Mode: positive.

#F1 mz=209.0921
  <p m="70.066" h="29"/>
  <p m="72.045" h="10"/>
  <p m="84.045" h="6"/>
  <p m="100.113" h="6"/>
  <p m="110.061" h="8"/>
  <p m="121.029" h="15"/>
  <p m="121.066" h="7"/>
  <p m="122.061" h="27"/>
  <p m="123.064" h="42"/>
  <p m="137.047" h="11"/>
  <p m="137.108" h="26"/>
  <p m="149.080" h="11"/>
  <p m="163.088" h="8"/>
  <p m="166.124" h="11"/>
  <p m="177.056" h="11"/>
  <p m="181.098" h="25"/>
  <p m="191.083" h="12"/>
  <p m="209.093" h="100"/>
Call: C10H13N2O3+; most likely C10H12N2O3 as [M+H]+. No structure assigned. Confidence 0.83. Energy setting: 30.
Assigned peaks: 70.066 = C4H8N+; 72.045 = C3H6NO+; 84.045 = C4H6NO+; 110.061 = C6H8NO+ (loss of C4H5NO2); 121.029 = C7H5O2+ (loss of C3H8N2O); 121.066 = C8H9O+ (loss of C2H4N2O2); 122.061 = C7H8NO+ (loss of C3H5NO2); 137.108 = C8H13N2+ (loss of C2O3); 163.088 = C9H11N2O+ (loss of CH2O2); 181.098 = C9H13N2O2+ (loss of CO); 191.083 = C10H11N2O2+ (loss of H2O); 209.093 = precursor

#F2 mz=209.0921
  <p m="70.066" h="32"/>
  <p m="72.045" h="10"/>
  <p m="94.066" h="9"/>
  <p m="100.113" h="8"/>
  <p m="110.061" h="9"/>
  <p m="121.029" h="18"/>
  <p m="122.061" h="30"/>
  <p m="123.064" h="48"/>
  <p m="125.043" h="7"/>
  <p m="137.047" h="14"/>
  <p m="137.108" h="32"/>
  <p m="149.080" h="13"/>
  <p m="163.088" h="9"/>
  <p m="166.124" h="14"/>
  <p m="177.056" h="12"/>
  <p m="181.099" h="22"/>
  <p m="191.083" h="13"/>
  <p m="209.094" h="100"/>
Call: C10H13N2O3+; most likely C10H12N2O3 as [M+H]+. No structure assigned. Confidence 0.83. Energy setting: 30.
Assigned peaks: 70.066 = C4H8N+; 72.045 = C3H6NO+; 94.066 = C6H8N+; 110.061 = C6H8NO+ (loss of C4H5NO2); 121.029 = C7H5O2+ (loss of C3H8N2O); 122.061 = C7H8NO+ (loss of C3H5NO2); 137.108 = C8H13N2+ (loss of C2O3); 163.088 = C9H11N2O+ (loss of CH2O2); 181.099 = C9H13N2O2+ (loss of CO); 191.083 = C10H11N2O2+ (loss of H2O); 209.094 = precursor

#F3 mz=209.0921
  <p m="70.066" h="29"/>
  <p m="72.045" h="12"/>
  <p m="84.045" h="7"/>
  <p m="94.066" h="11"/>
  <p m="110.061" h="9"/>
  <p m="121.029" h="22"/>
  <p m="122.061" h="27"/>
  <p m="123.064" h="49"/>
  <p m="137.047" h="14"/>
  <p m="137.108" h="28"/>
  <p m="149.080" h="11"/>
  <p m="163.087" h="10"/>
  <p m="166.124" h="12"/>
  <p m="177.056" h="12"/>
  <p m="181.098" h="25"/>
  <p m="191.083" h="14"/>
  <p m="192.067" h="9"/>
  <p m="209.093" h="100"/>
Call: C10H13N2O3+; most likely C10H12N2O3 as [M+H]+. No structure assigned. Confidence 0.82. Energy setting: 30.
Assigned peaks: 70.066 = C4H8N+; 72.045 = C3H6NO+; 84.045 = C4H6NO+; 94.066 = C6H8N+; 110.061 = C6H8NO+ (loss of C4H5NO2); 121.029 = C7H5O2+ (loss of C3H8N2O); 122.061 = C7H8NO+ (loss of C3H5NO2); 137.108 = C8H13N2+ (loss of C2O3); 163.087 = C9H11N2O+ (loss of CH2O2); 181.098 = C9H13N2O2+ (loss of CO); 191.083 = C10H11N2O2+ (loss of H2O); 192.067 = C10H10NO3+ (loss of NH3); 209.093 = precursor

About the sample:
Mass spectrometer: Thermo Orbitrap Exploris 480
Preparation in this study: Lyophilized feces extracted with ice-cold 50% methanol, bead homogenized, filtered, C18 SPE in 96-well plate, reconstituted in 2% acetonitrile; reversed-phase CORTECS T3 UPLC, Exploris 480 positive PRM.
Clinical group: ME/CFS patient
Material: feces
Extract: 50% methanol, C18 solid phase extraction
Run details: condition: MECFS; chromatography: Reversed phase; CORTECS UPLC T3 (50 x 2.1mm, 1.6um)
Data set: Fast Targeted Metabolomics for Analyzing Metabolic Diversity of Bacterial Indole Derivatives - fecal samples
